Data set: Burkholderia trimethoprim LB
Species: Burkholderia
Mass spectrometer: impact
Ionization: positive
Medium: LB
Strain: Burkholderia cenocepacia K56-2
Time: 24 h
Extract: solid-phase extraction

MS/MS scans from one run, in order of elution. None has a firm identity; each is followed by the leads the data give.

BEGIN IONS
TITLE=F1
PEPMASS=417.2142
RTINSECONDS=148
70.0645 883 C4H8N+
86.0960 200 C5H12N+
104.0526 97 C4H10NS+
120.0799 128
127.0859 542 C6H11N2O+
143.1167 74 C7H15N2O+
153.1016 623 C8H13N2O+
155.0810 430 C7H11N2O2+
171.1123 61 C8H15N2O2+
172.1156 84 C9H18NS+
173.0918 66 C7H13N2O3+
189.1236 109 C8H17N2O3+
201.1053 498 C9H17N2OS+
210.0795 140 C7H16NO4S+
217.1357 208 C10H21N2OS+
229.1003 629
233.1274 100 C13H17N2O2+
302.1487 376 C16H20N3O3+
320.1625 84 C13H26N3O4S+
330.6761 142
342.1844 193 C16H28N3O3S+
417.2145 999 C18H33N4O5S+ precursor
END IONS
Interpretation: Likely formula C18H32N4O5S ([M+H]+, ion C18H33N4O5S+).
Possible structures for C18H32N4O5S [M+H]+ (probability): 0.13 CSCCC(NC(=O)C1CCCN1)C(=O)NC(CC(C)C)C(=O)NCC(=O)O (in silico); 0.87 none of these

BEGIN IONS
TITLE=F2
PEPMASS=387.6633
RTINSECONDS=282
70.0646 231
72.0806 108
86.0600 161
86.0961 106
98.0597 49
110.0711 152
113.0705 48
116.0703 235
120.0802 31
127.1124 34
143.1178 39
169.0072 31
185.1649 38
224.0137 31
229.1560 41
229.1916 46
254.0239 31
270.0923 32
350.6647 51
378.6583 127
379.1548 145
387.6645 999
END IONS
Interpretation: By mass alone: 127.1124 C8H15O+, 116.0703 C5H10NO2+, 113.0705 C5H9N2O+, 86.0961 C5H12N+, 86.0600 C4H8NO+, 72.0806 C4H10N+, 70.0646 C4H8N+. No formula scored well. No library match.

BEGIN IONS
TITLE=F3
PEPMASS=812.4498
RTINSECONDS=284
86.0962 143 C5H12N+
102.0549 70 C4H8NO2+
197.1286 157 C10H17N2O2+
214.1552 216 C10H20N3O2+
224.1397 69 C11H18N3O2+
225.1237 139 C11H17N2O3+
228.1347 86
229.1546 63 C11H21N2O3+
230.1136 408
242.1500 386 C11H20N3O3+
243.1342 173
329.1827 68
341.2190 61
353.1823 190
354.1666 193
371.1927 679
372.1957 116
439.2911 89
466.2666 119
484.2771 129
583.3457 191
812.4522 999 C36H62N9O12+ precursor
END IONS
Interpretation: Likely formula C36H61N9O12 ([M+H]+, ion C36H62N9O12+).

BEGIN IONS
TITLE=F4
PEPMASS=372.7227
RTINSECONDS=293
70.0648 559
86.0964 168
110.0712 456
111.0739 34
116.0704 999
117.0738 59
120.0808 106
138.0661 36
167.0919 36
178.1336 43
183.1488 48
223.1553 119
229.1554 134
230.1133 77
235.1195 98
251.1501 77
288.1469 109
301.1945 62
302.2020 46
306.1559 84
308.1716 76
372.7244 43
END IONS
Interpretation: By mass alone: 116.0704 C5H10NO2+, 86.0964 C5H12N+, 70.0648 C4H8N+. No formula scored well. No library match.

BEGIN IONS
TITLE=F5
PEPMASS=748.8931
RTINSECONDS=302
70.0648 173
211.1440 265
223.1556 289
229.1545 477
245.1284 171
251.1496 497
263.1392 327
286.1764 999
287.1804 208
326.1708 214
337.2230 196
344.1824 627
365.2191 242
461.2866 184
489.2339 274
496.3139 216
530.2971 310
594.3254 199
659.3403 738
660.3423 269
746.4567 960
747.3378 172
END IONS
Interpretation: By mass alone: 70.0648 C4H8N+. No formula scored well. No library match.

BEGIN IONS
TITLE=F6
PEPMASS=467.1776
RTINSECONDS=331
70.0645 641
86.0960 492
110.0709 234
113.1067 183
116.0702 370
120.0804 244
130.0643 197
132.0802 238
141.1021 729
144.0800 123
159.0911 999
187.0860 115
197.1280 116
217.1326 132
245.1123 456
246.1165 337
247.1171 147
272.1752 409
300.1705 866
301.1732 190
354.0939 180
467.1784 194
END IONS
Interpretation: By mass alone: 159.0911 C10H11N2+, 144.0800 C10H10N+, 132.0802 C9H10N+, 130.0643 C9H8N+, 116.0702 C5H10NO2+, 113.1067 C6H13N2+, 86.0960 C5H12N+, 70.0645 C4H8N+. No formula scored well. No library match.

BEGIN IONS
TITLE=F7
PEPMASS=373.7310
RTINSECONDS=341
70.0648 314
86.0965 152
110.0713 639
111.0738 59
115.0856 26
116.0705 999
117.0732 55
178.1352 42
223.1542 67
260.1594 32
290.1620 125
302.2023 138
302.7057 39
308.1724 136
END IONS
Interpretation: By mass alone: 116.0705 C5H10NO2+, 86.0965 C5H12N+, 70.0648 C4H8N+. No formula scored well. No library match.

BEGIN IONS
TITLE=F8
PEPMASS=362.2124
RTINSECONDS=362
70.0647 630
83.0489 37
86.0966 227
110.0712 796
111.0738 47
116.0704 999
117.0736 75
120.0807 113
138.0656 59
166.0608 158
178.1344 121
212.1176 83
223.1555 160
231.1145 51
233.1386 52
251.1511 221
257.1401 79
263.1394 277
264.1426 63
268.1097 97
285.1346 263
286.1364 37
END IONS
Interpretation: By mass alone: 116.0704 C5H10NO2+, 86.0966 C5H12N+, 70.0647 C4H8N+. No formula scored well. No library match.
